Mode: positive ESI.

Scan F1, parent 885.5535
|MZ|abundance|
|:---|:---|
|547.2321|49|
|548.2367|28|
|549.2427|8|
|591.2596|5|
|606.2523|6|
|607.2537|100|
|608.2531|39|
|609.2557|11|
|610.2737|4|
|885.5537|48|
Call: C55H73N4O6+; most likely C55H72N4O6 as [M+H]+. No structure assigned. Retention time: 724 s.
Structure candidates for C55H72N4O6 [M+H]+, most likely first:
C=CC1=C(C)C2=NC1=CC1=NC(=C(CC)C1=CO)C=c1[nH]c3c(c1C)C(=O)C(C(=O)OC)C=3C1=NC(=C2)C(C)C1CCC(=O)OCC=C(C)CCCC(C)CCCC(C)CCCC(C)C (0.30)
C=CC1=C(C)C2=NC1=CC1=NC(=CC3=NC4=C(C5=NC(=C2)C(C)C5CCC(=O)OCC=C(C)CCCC(C)CCCC(C)CCCC(C)C)C(O)(C(=O)OC)C(=O)C4=C3C)C(CC)=C1C (0.07)
C=CC1=C2C=C3N=C(C=c4[nH]c5c(c4C)C(=O)C(C(=O)OC)C=5C4=NC(=CC(=N2)C1=CO)C(C)C4CCC(=O)OCC=C(C)CCCC(C)CCCC(C)CCCC(C)C)C(CC)=C3C (0.04)
not listed (0.59)

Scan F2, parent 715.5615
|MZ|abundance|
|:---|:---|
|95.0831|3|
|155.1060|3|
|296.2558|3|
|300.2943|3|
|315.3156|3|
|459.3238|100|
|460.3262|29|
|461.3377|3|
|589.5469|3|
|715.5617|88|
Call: Best ion formula, uncertain: C46H76NaO4+. This ion alone may not settle the call. Retention time: 717 s.

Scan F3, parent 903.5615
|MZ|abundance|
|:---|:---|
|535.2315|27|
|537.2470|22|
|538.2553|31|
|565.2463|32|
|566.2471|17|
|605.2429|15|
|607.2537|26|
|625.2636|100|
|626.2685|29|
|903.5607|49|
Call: C55H75N4O7+; most likely C55H74N4O7 as [M+H]+. No structure assigned. Class: Tetrapyrroles and derivatives. A better scan would help confirm this. Retention time: 725 s.
Structure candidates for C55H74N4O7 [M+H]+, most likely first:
C=Cc1c(C)c2cc3nc(c4c5nc(cc6[nH]c(cc1[nH]2)c(C)c6CC)C(C)=C5C(=O)OC4(O)C(=O)OC)C(CCC(=O)OCC=C(C)CCCC(C)CCCC(C)CCCC(C)C)C3C (0.38)
not listed (0.62)

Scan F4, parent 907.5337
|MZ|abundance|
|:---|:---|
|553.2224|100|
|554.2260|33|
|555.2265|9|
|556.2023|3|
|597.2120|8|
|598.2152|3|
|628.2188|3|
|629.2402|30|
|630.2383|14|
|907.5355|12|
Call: Best ion formula, uncertain: C55H72N4NaO6+. Retention time: 685 s.
Structure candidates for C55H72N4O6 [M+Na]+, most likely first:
Pheophytin-b, C=Cc1c(C)c2cc3nc(c4c5[nH]c(cc6nc(cc1[nH]2)C(C=O)=C6CC)c(C)c5C(=O)C4C(=O)OC)C(CCC(=O)OCC=C(C)CCCC(C)CCCC(C)CCCC(C)C)C3C (0.13)
not listed (0.87)

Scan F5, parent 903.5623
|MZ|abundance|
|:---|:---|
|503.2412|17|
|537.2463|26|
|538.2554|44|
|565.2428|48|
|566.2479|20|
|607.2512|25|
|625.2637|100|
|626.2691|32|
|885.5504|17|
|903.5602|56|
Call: Precursor loses H2O to 885.5504. C55H75N4O7+; most likely C55H74N4O7 as [M+H]+. No structure assigned. Class: Tetrapyrroles and derivatives. A better scan would help confirm this. Retention time: 726 s.
Structure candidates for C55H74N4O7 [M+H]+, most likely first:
C=Cc1c(C)c2cc3nc(c4c5nc(cc6[nH]c(cc1[nH]2)c(C)c6CC)C(C)=C5C(=O)OC4(O)C(=O)OC)C(CCC(=O)OCC=C(C)CCCC(C)CCCC(C)CCCC(C)C)C3C (0.38)
not listed (0.62)

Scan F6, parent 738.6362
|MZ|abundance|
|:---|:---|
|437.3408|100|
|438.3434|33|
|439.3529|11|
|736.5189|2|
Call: Formula candidates: C41H89NO7P+, score 0.10. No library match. Retention time: 716 s.

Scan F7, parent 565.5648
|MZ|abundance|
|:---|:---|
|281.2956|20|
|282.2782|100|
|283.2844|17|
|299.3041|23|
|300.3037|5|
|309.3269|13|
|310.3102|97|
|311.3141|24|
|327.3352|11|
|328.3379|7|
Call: Fragment formulas: 310.3102 C20H40NO+, 299.3041 C18H39N2O+, 282.2782 C18H36NO+. Likely N-[2-(hexadecanoylamino)ethyl]octadecanamide, CCCCCCCCCCCCCCCCCC(=O)NCCNC(=O)CCCCCCCCCCCCCCC or a close isomer (C36H72N2O2, [M+H]+). Retention time: 688 s.
Structure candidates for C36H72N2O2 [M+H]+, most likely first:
N-[2-(hexadecanoylamino)ethyl]octadecanamide, CCCCCCCCCCCCCCCCCC(=O)NCCNC(=O)CCCCCCCCCCCCCCC (0.73)
not listed (0.27)

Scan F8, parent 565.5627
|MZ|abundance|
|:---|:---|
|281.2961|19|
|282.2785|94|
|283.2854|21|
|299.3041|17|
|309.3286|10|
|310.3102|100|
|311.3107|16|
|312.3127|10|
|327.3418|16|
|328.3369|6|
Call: Peaks explained: 310.3102 C20H40NO+, 299.3041 C18H39N2O+, 282.2785 C18H36NO+, 281.2961 C18H37N2+. Likely N-[2-(hexadecanoylamino)ethyl]octadecanamide, CCCCCCCCCCCCCCCCCC(=O)NCCNC(=O)CCCCCCCCCCCCCCC or a close isomer (C36H72N2O2, [M+H]+). Class: Fatty Acyls. Retention time: 686 s.
Structure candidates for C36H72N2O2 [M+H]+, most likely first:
N-[2-(hexadecanoylamino)ethyl]octadecanamide, CCCCCCCCCCCCCCCCCC(=O)NCCNC(=O)CCCCCCCCCCCCCCC (0.73)
not listed (0.27)

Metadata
Organism: Atta texana
Instrument: maXis
Sample metadata: extract: dichloromethane-methanol (2:1); method: C18 reversed phase LC, maXis Q-TOF, ESI positive; material: fungus garden; setting: fungus garden layer C
Data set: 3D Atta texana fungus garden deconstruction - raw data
